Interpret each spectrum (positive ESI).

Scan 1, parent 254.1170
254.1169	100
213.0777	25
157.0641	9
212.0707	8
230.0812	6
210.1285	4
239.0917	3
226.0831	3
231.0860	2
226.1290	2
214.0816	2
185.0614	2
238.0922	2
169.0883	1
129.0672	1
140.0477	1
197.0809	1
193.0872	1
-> Formula candidates: C16H16NO2+ 0.92. Top candidate: [M+H]+ of C16H15NO2. Assuming C16H16NO2+: assigned ions: 212.0707 C13H10NO2+, 157.0641 C11H9O+. Mass differences fit C3H6 to 212.0707, CO2 to 210.1285. Observed at 43 s.

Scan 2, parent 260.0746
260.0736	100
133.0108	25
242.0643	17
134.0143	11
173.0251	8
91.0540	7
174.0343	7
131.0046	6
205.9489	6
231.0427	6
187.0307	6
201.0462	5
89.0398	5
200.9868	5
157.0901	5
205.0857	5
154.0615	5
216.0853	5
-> Ion formula probably C14H14NO2S+. This scan alone may not settle the call. Observed at 102 s.

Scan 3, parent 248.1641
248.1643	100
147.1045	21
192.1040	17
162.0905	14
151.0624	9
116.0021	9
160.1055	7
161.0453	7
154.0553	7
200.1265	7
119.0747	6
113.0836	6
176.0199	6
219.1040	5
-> Ion formula probably C15H22NO2+. Observed at 132 s.

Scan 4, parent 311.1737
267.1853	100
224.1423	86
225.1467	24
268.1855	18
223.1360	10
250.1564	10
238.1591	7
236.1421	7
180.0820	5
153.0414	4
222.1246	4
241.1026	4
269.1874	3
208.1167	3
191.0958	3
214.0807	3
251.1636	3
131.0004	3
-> Formula candidates: C19H23N2O2+ 0.25. Observed at 137 s.

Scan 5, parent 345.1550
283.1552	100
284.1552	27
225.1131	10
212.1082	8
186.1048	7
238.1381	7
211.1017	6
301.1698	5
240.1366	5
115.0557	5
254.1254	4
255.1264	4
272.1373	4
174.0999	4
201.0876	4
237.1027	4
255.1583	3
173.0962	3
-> Likely formula C17H20N4O4 ([M+H]+, ion C17H21N4O4+). (p = 0.74). Observed at 194 s.
Annotated peaks: 283.1552 C16H19N4O+ (CH2O3 lost); 225.1131 C13H13N4+

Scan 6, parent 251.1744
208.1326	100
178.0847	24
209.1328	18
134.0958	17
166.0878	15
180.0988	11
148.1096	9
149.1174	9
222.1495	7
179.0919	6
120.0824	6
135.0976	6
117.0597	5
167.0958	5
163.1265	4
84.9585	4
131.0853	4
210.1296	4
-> Small ions: 134.0958 C9H12N+. Observed at 203 s.

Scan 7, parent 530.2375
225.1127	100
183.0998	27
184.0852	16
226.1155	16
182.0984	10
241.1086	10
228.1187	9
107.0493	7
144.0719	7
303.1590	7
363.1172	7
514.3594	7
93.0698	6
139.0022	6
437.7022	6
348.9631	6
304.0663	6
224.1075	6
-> Small ions: 107.0493 C7H7O+, 93.0698 C7H9+. Observed at 285 s.

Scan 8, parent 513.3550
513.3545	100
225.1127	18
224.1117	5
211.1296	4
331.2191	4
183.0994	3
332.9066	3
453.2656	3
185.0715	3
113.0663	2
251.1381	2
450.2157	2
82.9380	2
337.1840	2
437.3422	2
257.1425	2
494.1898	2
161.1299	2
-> Ion formula probably C30H50NaO5+. Another ion of the same compound would help confirm this. Observed at 326 s.

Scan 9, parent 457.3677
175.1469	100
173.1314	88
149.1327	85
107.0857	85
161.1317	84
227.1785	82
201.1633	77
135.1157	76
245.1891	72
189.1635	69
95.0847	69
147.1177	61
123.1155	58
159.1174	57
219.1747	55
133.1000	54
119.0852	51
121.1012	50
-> Likely formula C30H48O3 ([M+H]+, ion C30H49O3+). (p = 0.73). Observed at 390 s.
Annotated peaks: 245.1891 C17H25O+; 227.1785 C17H23+; 219.1747 C15H23O+; 201.1633 C15H21+; 189.1635 C14H21+; 175.1469 C13H19+; 173.1314 C13H17+; 161.1317 C12H17+; 159.1174 C12H15+; 149.1327 C11H17+; 135.1157 C10H15+; 133.1000 C10H13+; 121.1012 C9H13+; 119.0852 C9H11+; 107.0857 C8H11+; 95.0847 C7H11+

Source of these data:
Source: Mus musculus
Acquired on: impact
Study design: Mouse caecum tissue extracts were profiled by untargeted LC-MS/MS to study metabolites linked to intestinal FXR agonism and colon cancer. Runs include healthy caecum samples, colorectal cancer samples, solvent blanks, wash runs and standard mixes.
Material: caecum tissue
Health: colorectal cancer
Method: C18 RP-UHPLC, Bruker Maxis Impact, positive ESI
Extract: methanol-water (1:1)
Project: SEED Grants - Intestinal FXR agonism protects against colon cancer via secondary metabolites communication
